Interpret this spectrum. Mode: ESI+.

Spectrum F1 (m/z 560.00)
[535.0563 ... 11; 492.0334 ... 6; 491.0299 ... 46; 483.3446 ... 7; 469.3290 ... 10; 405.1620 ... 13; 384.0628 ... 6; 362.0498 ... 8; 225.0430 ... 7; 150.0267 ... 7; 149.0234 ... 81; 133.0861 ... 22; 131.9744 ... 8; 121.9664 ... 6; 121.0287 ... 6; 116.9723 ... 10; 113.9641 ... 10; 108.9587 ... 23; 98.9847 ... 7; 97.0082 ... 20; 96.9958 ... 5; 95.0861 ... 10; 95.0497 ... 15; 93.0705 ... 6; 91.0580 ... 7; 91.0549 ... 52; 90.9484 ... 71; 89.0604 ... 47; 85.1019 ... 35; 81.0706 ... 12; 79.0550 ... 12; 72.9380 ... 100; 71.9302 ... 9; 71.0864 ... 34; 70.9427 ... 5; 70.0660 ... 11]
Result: Small ions: 133.0861 C6H13O3+, 95.0861 C7H11+, 95.0497 C6H7O+, 93.0705 C7H9+, 91.0549 C7H7+, 89.0604 C4H9O2+, 85.1019 C6H13+, 81.0706 C6H9+, 79.0550 C6H7+. Possible markers: 133.0861 (polyethylene glycol unit), 91.0549 (benzyl or tropylium), 89.0604 (polyethylene glycol unit). No confident formula. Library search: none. RT 35.1 min.

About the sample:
Instrument: Q Exactive
Run type: blank
Project: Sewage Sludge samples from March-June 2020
